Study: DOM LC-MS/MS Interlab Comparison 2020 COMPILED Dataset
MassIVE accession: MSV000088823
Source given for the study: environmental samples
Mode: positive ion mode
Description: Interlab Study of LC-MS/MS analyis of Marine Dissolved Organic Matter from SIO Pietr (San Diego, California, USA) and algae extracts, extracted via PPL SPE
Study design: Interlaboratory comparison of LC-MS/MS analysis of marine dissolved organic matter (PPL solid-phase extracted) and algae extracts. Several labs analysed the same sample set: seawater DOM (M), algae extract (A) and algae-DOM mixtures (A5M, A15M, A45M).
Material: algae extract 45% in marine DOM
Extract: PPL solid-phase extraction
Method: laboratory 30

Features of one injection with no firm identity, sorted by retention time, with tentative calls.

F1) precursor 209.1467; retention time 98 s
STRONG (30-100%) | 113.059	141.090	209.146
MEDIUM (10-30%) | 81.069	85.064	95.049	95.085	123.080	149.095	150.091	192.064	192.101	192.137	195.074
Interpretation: Unknown.

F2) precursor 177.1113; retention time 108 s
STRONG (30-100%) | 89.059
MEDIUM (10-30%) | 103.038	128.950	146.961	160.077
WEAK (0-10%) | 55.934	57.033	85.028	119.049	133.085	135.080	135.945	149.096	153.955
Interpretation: Possibly a dimer of the ion at 89.059. Formula candidates: C8H17O4+, score 0.42. Small ions: 133.085 C6H13O3+, 103.038 C4H7O3+, 89.059 C4H9O2+, 57.033 C3H5O+. Often a marker: 89.059 (polyethylene glycol unit); isomers are possible.

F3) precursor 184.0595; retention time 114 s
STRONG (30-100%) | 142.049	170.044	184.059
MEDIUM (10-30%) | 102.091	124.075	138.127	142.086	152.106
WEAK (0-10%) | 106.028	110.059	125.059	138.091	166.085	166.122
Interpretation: Ion formula probably C8H10NO4+. The call may need more than this one scan.
Peak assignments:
- 106.028 = C6H4NO+ loss of C2H6O3
- 110.059 = C6H8NO+ loss of C2H2O3
- 125.059 = C7H9O2+ loss of CHNO2
- 142.049 = C6H8NO3+ loss of C2H2O
- 170.044 = C7H8NO4+ loss of CH2
- 184.059 = C8H10NO4+ precursor

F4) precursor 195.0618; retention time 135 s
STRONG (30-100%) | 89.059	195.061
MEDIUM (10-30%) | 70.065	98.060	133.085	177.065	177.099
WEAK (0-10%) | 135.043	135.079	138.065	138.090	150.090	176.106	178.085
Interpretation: Small ions: 138.065 C6H8N3O+, 89.059 C4H9O2+. Often a marker: 89.059 (polyethylene glycol unit); isomers are possible.

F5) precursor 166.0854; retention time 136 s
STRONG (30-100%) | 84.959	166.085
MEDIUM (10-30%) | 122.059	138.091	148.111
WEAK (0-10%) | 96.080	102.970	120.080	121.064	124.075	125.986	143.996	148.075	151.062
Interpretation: Ion C9H12NO2+, likely [M+H]+ of C9H11NO2; structure open.

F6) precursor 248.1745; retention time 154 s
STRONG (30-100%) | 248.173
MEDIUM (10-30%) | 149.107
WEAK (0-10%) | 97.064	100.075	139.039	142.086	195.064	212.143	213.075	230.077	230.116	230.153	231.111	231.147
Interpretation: Formula candidates: C14H22N3O+, score 0.41. Losses from the precursor: NH3 to 231.147. Small ions: 149.107 C9H13N2+, 100.075 C5H10NO+, 97.064 C6H9O+.

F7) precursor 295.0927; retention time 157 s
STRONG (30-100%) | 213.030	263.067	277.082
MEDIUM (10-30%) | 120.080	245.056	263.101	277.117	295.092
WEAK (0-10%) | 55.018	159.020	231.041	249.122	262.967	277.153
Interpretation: Formula candidates: C11H20O7P+, score 0.74; C16H16NaO4+, score 0.17. Top candidate: [M+H]+ of C11H19O7P. Under C11H20O7P+: assigned ions: 277.082 C11H18O6P+, 263.067 C10H16O6P+, 245.056 C10H14O5P+, 231.041 C9H12O5P+, 213.030 C9H10O4P+, 159.020 C6H8O3P+, 55.018 C3H3O+. Losses from the precursor: H2O to 277.082, CH4O to 263.067.

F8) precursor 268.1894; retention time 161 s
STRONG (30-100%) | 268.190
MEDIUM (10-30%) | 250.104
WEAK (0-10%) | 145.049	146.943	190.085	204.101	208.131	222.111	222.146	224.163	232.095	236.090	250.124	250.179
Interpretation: Ion formula C15H26NO3+; adduct and structure open. This ion alone may not settle the call.

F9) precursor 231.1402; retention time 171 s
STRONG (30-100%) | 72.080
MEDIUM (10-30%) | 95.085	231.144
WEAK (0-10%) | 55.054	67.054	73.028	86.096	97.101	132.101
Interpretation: Small ions: 132.101 C6H14NO2+, 97.101 C7H13+, 95.085 C7H11+, 73.028 C3H5O2+.

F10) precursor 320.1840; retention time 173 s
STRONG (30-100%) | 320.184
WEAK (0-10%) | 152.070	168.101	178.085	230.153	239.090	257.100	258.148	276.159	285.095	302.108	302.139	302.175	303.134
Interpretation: Ion formula probably C18H26NO4+.
Peak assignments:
- 152.070 = C8H10NO2+ loss of C10H16O2
- 168.101 = C9H14NO2+ loss of C9H12O2
- 178.085 = C10H12NO2+ loss of C8H14O2
- 230.153 = C15H20NO+ loss of C3H6O3
- 258.148 = C16H20NO2+ loss of C2H6O2
- 320.184 = C18H26NO4+ precursor

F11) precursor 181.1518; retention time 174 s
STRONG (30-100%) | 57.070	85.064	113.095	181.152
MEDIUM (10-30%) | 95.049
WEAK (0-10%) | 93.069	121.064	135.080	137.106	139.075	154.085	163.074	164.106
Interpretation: Not annotated.

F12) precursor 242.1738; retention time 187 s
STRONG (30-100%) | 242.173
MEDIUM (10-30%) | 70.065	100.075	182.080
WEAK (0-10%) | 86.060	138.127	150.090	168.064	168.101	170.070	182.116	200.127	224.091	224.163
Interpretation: Ion formula probably C13H24NO3+.
Peak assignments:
- 70.065 = C4H8N+ loss of C9H16O3
- 86.060 = C4H8NO+ loss of C9H16O2
- 100.075 = C5H10NO+ loss of C8H14O2
- 138.127 = C9H16N+ loss of C4H8O3
- 168.101 = C9H14NO2+ loss of C4H10O
- 182.116 = C10H16NO2+ loss of C3H8O
- 200.127 = C10H18NO3+ loss of C3H6
- 224.163 = C13H22NO2+ loss of H2O
- 242.173 = C13H24NO3+ precursor

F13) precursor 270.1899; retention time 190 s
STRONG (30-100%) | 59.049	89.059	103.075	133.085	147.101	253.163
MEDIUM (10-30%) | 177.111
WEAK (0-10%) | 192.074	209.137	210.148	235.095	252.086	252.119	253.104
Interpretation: Tentatively 2,5,8,11,14-Pentaoxahexadecan-16-ol, COCCOCCOCCOCCOCCO (C11H24O6, [M+NH4]+).
Peak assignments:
- 59.049 = C3H7O+
- 89.059 = C4H9O2+ loss of C7H19NO4
- 103.075 = C5H11O2+ loss of C6H17NO4
- 133.085 = C6H13O3+ loss of C5H15NO3
- 147.101 = C7H15O3+ loss of C4H13NO3
- 177.111 = C8H17O4+ loss of C3H11NO2
- 209.137 = C9H21O5+ loss of C2H7NO
- 253.163 = C11H25O6+ loss of NH3
Ranked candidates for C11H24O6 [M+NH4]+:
- 2,5,8,11,14-Pentaoxahexadecan-16-ol, COCCOCCOCCOCCOCCO (64%)
- none of these (36%)

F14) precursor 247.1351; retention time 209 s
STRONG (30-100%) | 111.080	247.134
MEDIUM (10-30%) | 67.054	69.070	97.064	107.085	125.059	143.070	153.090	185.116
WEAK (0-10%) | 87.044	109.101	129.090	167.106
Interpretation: Formula candidates: C12H23O3S+, score 0.90. Under C12H23O3S+: peaks explained: 185.116 C10H17O3+, 167.106 C10H15O2+, 153.090 C9H13O2+, 143.070 C7H11O3+, 129.090 C7H13O2+, 125.059 C7H9O2+, 111.080 C7H11O+, 109.101 C8H13+, 107.085 C8H11+, 97.064 C6H9O+, 87.044 C4H7O2+, 69.070 C5H9+, 67.054 C5H7+.

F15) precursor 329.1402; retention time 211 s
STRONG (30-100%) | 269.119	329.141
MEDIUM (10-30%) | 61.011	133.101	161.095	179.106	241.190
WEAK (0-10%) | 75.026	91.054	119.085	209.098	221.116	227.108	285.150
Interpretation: Formula candidates: C16H25O5S+, score 0.79. Top candidate: [M+H]+ of C16H24O5S. Under C16H25O5S+: main product ions: 285.150 C15H25O3S+, 269.119 C14H21O3S+, 227.108 C12H19O2S+, 221.116 C13H17O3+, 209.098 C12H17OS+, 179.106 C11H15O2+, 161.095 C11H13O+, 133.101 C10H13+, 119.085 C9H11+, 91.054 C7H7+, 75.026 C3H7S+, 61.011 C2H5S+. Losses from the precursor: CO2 to 285.150, C2H4O2 to 269.119.

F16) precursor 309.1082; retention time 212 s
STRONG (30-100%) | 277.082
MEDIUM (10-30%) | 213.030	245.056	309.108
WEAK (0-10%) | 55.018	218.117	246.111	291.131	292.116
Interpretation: Ion formula probably C17H18NaO4+. This ion alone may not settle the call.
Peak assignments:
- 55.018 = C3H3O+
- 277.082 = C16H14NaO3+ loss of CH4O
- 309.108 = C17H18NaO4+ precursor

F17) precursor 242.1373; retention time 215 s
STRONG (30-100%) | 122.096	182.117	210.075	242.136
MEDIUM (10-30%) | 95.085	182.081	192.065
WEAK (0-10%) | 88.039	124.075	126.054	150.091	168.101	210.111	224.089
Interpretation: Ion C12H20NO4+, likely [M+H]+ of C12H19NO4; structure open.
Peak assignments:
- 88.039 = C3H6NO2+ loss of C9H14O2
- 95.085 = C7H11+ loss of C5H9NO4
- 122.096 = C8H12N+ loss of C4H8O4
- 124.075 = C7H10NO+ loss of C5H10O3
- 126.054 = C6H8NO2+ loss of C6H12O2
- 150.091 = C9H12NO+ loss of C3H8O3
- 168.101 = C9H14NO2+ loss of C3H6O2
- 182.081 = C9H12NO3+ loss of C3H8O
- 182.117 = C10H16NO2+ loss of C2H4O2
- 210.111 = C11H16NO3+ loss of CH4O
- 242.136 = C12H20NO4+ precursor

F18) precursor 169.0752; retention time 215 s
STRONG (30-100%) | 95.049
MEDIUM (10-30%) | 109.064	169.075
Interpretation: Not annotated.

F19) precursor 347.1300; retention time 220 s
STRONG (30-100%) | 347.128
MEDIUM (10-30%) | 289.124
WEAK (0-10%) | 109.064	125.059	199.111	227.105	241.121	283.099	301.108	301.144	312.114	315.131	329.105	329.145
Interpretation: Ion formula C13H24NaO9+; adduct and structure open. This ion alone may not settle the call.

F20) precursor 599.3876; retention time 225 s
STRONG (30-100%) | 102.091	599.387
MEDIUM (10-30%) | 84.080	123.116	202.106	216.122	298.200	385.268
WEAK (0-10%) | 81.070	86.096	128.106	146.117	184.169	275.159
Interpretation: Formula candidates: C31H55N2O9+, score 0.57. Under C31H55N2O9+: fragment formulas: 385.268 C20H37N2O5+, 298.200 C16H28NO4+, 275.159 C12H23N2O5+, 216.122 C10H18NO4+, 202.106 C9H16NO4+, 184.169 C11H22NO+, 146.117 C7H16NO2+, 128.106 C7H14NO+, 123.116 C9H15+, 102.091 C5H12NO+, 86.096 C5H12N+, 84.080 C5H10N+, 81.070 C6H9+.

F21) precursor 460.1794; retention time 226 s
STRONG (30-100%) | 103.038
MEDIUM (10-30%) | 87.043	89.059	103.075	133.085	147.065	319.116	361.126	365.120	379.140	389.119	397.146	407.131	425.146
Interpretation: Ion C20H30NO11+, likely [M+NH4]+ of C20H26O11; structure open.
Peak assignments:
- 87.043 = C4H7O2+
- 89.059 = C4H9O2+
- 103.038 = C4H7O3+
- 103.075 = C5H11O2+
- 133.085 = C6H13O3+
- 147.065 = C6H11O4+
- 319.116 = C17H19O6+ loss of C3H11NO5
- 361.126 = C19H21O7+ loss of CH9NO4
- 397.146 = C19H25O9+ loss of CH5NO2
- 407.131 = C20H23O9+ loss of 2 H2O + NH3

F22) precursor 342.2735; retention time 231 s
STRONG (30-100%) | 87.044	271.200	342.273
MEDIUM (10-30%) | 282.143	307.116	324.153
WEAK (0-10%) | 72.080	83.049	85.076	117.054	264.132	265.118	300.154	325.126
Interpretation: Small ions: 117.054 C5H9O3+, 87.044 C4H7O2+, 85.076 C4H9N2+, 83.049 C5H7O+, 72.080 C4H10N+.

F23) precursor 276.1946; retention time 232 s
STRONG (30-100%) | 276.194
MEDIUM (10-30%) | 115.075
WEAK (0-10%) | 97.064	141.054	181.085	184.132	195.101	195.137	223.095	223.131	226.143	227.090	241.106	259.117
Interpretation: Small ions: 115.075 C6H11O2+, 97.064 C6H9O+.

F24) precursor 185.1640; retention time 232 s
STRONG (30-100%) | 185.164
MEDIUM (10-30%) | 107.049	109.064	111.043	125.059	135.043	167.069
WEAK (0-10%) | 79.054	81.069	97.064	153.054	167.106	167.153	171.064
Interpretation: Losses from the precursor: H2O to 167.153. Small ions: 167.153 C10H19N2+, 97.064 C6H9O+, 81.069 C6H9+.

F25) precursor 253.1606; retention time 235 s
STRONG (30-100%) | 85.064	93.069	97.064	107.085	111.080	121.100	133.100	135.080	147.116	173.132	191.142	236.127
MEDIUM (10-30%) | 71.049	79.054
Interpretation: Formula candidates: C15H25OS+, score 0.52. Under C15H25OS+: peaks explained: 191.142 C13H19O+, 173.132 C13H17+, 147.116 C11H15+, 135.080 C9H11O+, 133.100 C10H13+, 121.100 C9H13+, 111.080 C7H11O+, 107.085 C8H11+, 97.064 C6H9O+, 93.069 C7H9+, 85.064 C5H9O+, 79.054 C6H7+, 71.049 C4H7O+.

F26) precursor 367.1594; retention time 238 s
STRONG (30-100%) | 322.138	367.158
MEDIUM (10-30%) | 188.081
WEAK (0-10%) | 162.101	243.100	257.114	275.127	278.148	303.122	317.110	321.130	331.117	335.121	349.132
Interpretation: Formula candidates: C16H23N4O6+, score 0.18. Losses from the precursor: CH3NO to 322.138. Small ions: 162.101 C9H12N3+.

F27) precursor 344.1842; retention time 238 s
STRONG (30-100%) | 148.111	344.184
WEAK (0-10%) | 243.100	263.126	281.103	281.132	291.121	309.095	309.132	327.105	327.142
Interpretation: Ion formula probably C20H26NO4+.
Peak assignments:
- 148.111 = C10H14N+ loss of C10H12O4
- 243.100 = C15H15O3+ loss of C5H11NO
- 344.184 = C20H26NO4+ precursor

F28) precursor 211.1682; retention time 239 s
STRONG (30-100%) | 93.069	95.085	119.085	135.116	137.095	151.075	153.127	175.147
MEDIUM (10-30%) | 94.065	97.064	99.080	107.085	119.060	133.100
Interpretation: Losses from the precursor: 2 H2O to 175.147. Small ions: 153.127 C10H17O+, 137.095 C9H13O+, 135.116 C10H15+, 107.085 C8H11+, 99.080 C6H11O+, 97.064 C6H9O+, 95.085 C7H11+, 93.069 C7H9+.

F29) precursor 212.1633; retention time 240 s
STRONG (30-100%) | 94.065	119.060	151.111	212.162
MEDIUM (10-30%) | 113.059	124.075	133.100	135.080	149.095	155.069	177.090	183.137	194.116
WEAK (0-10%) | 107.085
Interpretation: Ion formula probably C12H22NO2+.
Peak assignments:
- 94.065 = C6H8N+ loss of C6H14O2
- 107.085 = C8H11+ loss of C4H11NO2
- 113.059 = C6H9O2+ loss of C6H13N
- 124.075 = C7H10NO+ loss of C5H12O
- 133.100 = C10H13+ loss of C2H9NO2
- 135.080 = C9H11O+ loss of C3H11NO
- 149.095 = C10H13O+ loss of C2H9NO
- 151.111 = C10H15O+ loss of C2H7NO
- 183.137 = C11H19O2+ loss of CH3N
- 212.162 = C12H22NO2+ precursor
